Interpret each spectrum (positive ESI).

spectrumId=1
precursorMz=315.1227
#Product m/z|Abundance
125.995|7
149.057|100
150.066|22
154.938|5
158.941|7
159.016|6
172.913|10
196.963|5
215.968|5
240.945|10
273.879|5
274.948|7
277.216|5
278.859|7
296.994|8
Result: Best ion formula, uncertain: C18H19O5+. A better scan would help confirm this. Much of the strong signal is not assigned to this ion. Observed at 0.1 min.

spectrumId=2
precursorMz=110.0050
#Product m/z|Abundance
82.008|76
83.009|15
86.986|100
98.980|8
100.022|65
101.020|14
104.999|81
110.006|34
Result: Best ion formula, uncertain: C5H4NS+. Another ion of the same compound would help confirm this. Much of the strong signal is not assigned to this ion. Observed at 0.2 min.

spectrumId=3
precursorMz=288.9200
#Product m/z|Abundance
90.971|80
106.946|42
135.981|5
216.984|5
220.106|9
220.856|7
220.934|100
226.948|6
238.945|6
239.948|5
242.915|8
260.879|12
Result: Reads as inorganic or metal-containing ion. A better scan would help confirm this. Confidence 0.74. Observed at 0.2 min.

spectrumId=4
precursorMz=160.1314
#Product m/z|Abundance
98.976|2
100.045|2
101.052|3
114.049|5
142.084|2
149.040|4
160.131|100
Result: Best ion formula, uncertain: C8H18NO2+. A better scan would help confirm this. Observed at 0.3 min.

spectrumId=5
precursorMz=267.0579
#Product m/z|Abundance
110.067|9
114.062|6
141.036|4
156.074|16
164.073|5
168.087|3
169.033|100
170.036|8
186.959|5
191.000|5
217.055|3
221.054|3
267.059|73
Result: [M+Na]+ of C9H12N2O6, probably Pseudouridine, O=c1[nH]cc(C2OC(CO)C(O)C2O)c(=O)[nH]1. Another ion of the same compound would help confirm this. Confidence 0.81. Observed at 0.3 min.

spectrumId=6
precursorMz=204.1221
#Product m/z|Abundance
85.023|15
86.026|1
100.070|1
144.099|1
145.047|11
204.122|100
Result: The ion is C9H18NO4+. Observed at 0.3 min.

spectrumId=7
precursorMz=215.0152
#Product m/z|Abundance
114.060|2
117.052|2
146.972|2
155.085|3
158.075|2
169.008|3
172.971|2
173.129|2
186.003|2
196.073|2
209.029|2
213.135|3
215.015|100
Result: The ion is C6H8NaO7+. Another ion of the same compound would help confirm this. Observed at 0.3 min.

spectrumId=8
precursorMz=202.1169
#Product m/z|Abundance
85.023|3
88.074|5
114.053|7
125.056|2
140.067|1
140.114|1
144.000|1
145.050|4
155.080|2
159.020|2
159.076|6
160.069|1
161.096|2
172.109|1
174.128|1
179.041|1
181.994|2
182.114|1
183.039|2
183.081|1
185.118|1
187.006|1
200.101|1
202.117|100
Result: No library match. No formula scored well. Losses from the precursor: C3H6 to 160.069. Fragments with one fitting formula: 88.074 C4H10NO+. Observed at 0.3 min.

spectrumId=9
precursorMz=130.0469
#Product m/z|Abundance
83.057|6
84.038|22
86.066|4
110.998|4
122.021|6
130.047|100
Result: The ion is C3H9NNaO3+. A better scan would help confirm this. Observed at 0.4 min.

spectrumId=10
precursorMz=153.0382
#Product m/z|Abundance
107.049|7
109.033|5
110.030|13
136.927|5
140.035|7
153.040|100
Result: Best ion formula, uncertain: C4H9O6+. Another ion of the same compound would help confirm this. Observed at 0.4 min.

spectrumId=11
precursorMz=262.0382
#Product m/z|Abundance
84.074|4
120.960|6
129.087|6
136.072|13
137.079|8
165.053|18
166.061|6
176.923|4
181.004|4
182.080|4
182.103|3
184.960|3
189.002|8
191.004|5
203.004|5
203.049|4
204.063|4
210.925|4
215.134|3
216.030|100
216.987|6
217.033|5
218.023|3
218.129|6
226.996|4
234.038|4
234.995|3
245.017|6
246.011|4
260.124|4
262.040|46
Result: Ion C9H12NO6S+, likely [M+H]+ of C9H11NO6S; structure open. Likely class: Carboxylic acids and derivatives. A better scan would help confirm this. Confidence 0.83. Observed at 0.4 min.
Peak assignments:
  165.053 = C9H9O3+ (H3NO3S lost)
  182.080 = C9H12NO3+ (SO3 lost)
  216.030 = C8H10NO4S+ (CH2O2 lost)
Chance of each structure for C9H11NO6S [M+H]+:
  tyrosine O-sulfate, NC(Cc1ccc(OS(=O)(=O)O)cc1)C(=O)O, p=0.31
  2-amino-3-(2-sulfooxyphenyl)propanoic acid, NC(Cc1ccccc1OS(=O)(=O)O)C(=O)O, p=0.05
  other, p=0.64

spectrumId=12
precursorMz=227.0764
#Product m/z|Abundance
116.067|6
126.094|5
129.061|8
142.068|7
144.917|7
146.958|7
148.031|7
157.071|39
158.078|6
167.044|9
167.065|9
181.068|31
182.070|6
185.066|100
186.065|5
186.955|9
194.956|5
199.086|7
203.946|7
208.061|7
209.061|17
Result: Ion C8H11N4O4+, likely [M+H]+ of C8H10N4O4; structure open. A better scan would help confirm this. Confidence 0.82. Observed at 0.4 min.
Peak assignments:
  157.071 = C5H9N4O2+ (C3H2O2 lost)
  167.044 = C7H7N2O3+ (CH4N2O lost)
  185.066 = C6H9N4O3+ (C2H2O lost)
Chance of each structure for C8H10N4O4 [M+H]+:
  5-Acetylamino-6-formylamino-3-methyluracil, CC(=O)Nc1c(NC=O)[nH]c(=O)n(C)c1=O, p=0.37
  other, p=0.63

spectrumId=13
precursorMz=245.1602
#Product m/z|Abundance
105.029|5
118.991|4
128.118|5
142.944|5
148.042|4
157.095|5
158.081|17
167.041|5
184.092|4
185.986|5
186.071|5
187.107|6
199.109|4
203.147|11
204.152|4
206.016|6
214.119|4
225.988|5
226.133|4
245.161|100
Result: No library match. No formula scored well. Losses from the precursor: CH5N to 214.119, C2H2O to 203.147. Observed at 0.4 min.

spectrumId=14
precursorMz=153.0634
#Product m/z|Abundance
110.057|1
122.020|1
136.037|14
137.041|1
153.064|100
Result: Best ion formula, uncertain: C5H10N2NaO2+. A better scan would help confirm this. Confidence 0.78. Observed at 0.4 min.
Peak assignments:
  110.057 = C4H9NNaO+ (HNCO lost)
  122.020 = C4H5NNaO2+ (CH5N lost)
  136.037 = C5H7NNaO2+ (NH3 lost)
  153.064 = C5H10N2NaO2+ (precursor)

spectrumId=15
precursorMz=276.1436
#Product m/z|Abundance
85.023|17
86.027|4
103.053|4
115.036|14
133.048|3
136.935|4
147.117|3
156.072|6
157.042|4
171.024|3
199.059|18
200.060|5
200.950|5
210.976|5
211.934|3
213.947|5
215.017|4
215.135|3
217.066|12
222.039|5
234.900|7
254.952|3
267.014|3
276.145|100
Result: Best ion formula, uncertain: C12H22NO6+. A better scan would help confirm this. Observed at 0.5 min.

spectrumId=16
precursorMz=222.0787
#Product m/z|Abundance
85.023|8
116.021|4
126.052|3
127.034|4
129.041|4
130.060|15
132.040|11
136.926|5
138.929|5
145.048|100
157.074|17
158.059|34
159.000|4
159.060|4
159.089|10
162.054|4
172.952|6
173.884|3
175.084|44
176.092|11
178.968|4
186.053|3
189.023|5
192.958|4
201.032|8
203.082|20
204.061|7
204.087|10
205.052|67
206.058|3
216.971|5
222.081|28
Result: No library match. Candidate ion formulas, none certain: C8H16NO4S+ (55% of fragment height). If right, neutral C8H15NO4S, [M+H]+. Assuming C8H16NO4S+: assigned ions: 205.052 C8H13O4S+, 176.092 C7H14NO4+, 145.048 C6H9O4+. Losses from the precursor: NH3 to 205.052. Observed at 0.5 min.

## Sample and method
Organism: Homo sapiens
Mass spectrometer: maXis
Clinical group: healthy
Material: urine
Dataset: DrugMetabolism
